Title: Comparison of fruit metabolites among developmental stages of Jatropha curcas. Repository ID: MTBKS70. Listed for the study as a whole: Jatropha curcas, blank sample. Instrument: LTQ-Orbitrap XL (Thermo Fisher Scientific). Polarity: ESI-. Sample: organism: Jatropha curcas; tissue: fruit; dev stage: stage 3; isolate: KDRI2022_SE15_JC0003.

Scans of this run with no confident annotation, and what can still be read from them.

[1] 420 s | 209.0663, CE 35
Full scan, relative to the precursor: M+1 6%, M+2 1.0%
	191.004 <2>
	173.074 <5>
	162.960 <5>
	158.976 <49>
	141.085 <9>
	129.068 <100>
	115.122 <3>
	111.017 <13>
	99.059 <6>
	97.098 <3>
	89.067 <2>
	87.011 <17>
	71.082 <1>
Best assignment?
Best ion formula, uncertain: C7H13O7-. This ion alone may not settle the call. Much of the strong signal is not assigned to this ion.

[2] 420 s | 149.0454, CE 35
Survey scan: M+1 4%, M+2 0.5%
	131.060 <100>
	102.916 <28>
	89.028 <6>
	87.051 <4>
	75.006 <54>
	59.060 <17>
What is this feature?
Best ion formula, uncertain: C5H9O5-. This scan alone may not settle the call. Much of the strong signal is not assigned to this ion.

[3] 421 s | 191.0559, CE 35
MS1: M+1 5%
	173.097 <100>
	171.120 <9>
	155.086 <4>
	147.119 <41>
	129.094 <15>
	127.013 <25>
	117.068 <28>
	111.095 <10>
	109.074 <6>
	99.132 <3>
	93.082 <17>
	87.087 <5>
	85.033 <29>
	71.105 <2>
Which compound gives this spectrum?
Best ion formula, uncertain: C7H11O6-. This scan alone may not settle the call. Much of the strong signal is not assigned to this ion.

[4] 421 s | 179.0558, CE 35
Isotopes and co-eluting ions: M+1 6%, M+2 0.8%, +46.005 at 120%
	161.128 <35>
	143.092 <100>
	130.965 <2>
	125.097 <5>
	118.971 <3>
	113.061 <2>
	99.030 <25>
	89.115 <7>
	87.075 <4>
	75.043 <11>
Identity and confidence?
Best ion formula, uncertain: C6H11O6-. This scan alone may not settle the call. Much of the strong signal is not assigned to this ion.

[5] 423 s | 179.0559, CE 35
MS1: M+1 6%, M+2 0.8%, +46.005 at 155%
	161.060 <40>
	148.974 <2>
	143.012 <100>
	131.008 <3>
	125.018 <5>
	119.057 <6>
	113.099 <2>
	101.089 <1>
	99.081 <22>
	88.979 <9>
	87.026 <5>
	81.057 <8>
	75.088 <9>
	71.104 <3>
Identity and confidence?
Best ion formula, uncertain: C6H11O6-. This scan alone may not settle the call. Much of the strong signal is not assigned to this ion.

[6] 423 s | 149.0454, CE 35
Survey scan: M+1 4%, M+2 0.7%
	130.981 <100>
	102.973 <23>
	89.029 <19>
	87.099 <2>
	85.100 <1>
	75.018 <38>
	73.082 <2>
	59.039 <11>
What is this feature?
Best ion formula, uncertain: C5H9O5-. Much of the strong signal is not assigned to this ion.

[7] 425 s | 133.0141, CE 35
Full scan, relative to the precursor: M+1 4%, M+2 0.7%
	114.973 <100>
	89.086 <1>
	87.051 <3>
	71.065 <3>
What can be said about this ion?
Best ion formula, uncertain: C4H5O5-. This scan alone may not settle the call. Much of the strong signal is not assigned to this ion.

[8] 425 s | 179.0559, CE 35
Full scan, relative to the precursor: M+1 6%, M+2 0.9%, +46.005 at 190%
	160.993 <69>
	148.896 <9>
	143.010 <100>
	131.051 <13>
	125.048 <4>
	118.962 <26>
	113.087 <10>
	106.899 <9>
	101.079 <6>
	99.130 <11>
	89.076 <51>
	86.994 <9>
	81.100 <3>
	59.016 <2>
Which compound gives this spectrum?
Best ion formula, uncertain: C6H11O6-. This scan alone may not settle the call. Much of the strong signal is not assigned to this ion.

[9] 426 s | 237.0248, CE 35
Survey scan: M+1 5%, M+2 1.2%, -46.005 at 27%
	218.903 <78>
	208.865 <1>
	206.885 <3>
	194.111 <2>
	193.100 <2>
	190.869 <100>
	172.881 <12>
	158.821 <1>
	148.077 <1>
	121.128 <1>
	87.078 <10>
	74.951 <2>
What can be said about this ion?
Reads as inorganic or metal-containing ion. Confidence 0.65.

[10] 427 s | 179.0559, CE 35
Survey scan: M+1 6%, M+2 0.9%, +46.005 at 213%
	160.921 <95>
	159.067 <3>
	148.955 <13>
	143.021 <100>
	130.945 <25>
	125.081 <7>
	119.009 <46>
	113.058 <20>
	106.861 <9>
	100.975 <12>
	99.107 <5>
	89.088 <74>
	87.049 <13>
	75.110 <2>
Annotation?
Best ion formula, uncertain: C6H11O6-. This scan alone may not settle the call. Much of the strong signal is not assigned to this ion.

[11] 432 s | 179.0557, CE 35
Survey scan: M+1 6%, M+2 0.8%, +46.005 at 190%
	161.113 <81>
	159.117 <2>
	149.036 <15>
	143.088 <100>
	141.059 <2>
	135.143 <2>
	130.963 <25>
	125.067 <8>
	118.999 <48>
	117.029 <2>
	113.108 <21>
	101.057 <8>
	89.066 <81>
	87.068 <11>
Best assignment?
Best ion formula, uncertain: C6H11O6-. This scan alone may not settle the call. Much of the strong signal is not assigned to this ion.

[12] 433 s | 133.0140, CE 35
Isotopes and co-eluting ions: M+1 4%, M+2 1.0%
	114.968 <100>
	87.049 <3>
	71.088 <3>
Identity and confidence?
Best ion formula, uncertain: C4H5O5-. This scan alone may not settle the call. Much of the strong signal is not assigned to this ion.

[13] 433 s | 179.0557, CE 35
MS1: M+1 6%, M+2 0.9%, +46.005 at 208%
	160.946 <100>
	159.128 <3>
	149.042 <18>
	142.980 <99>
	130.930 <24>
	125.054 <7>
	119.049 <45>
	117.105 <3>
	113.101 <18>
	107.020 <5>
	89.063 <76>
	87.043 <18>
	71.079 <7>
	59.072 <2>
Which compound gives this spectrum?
Best ion formula, uncertain: C6H11O6-. This ion alone may not settle the call. Much of the strong signal is not assigned to this ion.

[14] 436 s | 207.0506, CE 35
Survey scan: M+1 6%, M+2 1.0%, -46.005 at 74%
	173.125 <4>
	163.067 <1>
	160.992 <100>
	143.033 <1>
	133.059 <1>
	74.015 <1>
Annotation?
Best ion formula, uncertain: C7H11O7-. This ion alone may not settle the call. Much of the strong signal is not assigned to this ion.

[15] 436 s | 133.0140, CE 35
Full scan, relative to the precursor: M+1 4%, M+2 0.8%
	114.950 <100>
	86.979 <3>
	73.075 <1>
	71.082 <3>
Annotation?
Best ion formula, uncertain: C4H5O5-. This scan alone may not settle the call. Much of the strong signal is not assigned to this ion.

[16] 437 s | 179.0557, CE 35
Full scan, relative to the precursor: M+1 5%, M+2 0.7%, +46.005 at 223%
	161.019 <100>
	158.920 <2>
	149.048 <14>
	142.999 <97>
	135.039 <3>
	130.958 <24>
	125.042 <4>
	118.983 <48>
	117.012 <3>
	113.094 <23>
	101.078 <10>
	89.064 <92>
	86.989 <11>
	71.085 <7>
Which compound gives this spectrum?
Best ion formula, uncertain: C6H11O6-. This ion alone may not settle the call. Much of the strong signal is not assigned to this ion.

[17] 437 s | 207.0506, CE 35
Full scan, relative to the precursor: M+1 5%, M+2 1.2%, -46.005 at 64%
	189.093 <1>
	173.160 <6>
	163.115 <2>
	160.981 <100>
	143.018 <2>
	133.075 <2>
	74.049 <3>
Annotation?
Best ion formula, uncertain: C7H11O7-. This ion alone may not settle the call. Much of the strong signal is not assigned to this ion.

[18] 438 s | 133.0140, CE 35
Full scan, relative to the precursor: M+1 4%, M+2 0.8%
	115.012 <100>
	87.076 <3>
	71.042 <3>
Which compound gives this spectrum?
Best ion formula, uncertain: C4H5O5-. This scan alone may not settle the call. Much of the strong signal is not assigned to this ion.

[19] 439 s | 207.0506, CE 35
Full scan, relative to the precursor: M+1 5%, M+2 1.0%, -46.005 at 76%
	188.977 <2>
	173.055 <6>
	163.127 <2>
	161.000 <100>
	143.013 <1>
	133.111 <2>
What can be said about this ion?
Best ion formula, uncertain: C7H11O7-. This ion alone may not settle the call. Much of the strong signal is not assigned to this ion.

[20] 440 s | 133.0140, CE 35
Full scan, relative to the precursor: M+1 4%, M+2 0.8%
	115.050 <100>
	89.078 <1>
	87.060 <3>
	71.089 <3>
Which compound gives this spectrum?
Best ion formula, uncertain: C4H5O5-. This scan alone may not settle the call. Much of the strong signal is not assigned to this ion.

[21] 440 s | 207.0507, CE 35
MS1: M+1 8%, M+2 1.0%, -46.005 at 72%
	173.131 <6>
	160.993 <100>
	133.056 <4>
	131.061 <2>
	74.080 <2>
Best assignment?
Best ion formula, uncertain: C7H11O7-. This ion alone may not settle the call. Much of the strong signal is not assigned to this ion.

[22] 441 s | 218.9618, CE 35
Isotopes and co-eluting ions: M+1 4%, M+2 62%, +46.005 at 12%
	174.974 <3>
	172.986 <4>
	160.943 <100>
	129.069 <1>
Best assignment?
Reads as inorganic or metal-containing ion. Confidence 0.65.

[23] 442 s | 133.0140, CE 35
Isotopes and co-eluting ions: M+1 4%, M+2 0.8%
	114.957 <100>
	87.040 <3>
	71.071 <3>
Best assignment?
Reads as inorganic or metal-containing ion. This scan alone may not settle the call. Confidence 0.78.

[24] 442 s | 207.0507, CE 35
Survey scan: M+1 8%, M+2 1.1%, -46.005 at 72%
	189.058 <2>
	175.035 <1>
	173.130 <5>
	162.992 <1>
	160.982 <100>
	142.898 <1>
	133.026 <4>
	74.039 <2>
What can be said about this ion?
Best ion formula, uncertain: C7H11O7-. This ion alone may not settle the call. Much of the strong signal is not assigned to this ion.

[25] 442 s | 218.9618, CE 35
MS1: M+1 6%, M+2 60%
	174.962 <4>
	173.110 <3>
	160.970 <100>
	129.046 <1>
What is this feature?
Reads as inorganic or metal-containing ion. Confidence 0.65.

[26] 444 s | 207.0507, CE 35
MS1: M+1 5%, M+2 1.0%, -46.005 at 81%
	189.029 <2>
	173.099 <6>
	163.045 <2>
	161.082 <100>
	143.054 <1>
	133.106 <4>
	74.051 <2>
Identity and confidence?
Best ion formula, uncertain: C7H11O7-. This ion alone may not settle the call. Much of the strong signal is not assigned to this ion.

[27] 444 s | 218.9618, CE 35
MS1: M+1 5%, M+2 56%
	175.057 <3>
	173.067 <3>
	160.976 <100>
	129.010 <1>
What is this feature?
Reads as inorganic or metal-containing ion. Confidence 0.65.

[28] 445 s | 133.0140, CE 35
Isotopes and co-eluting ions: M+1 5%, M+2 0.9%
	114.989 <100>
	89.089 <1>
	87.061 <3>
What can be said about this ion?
Best ion formula, uncertain: C4H5O5-. This scan alone may not settle the call. Much of the strong signal is not assigned to this ion.

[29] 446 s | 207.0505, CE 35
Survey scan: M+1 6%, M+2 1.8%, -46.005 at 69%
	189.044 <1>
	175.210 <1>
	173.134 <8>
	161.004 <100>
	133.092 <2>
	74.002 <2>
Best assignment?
Best ion formula, uncertain: C7H11O7-. This ion alone may not settle the call. Much of the strong signal is not assigned to this ion.
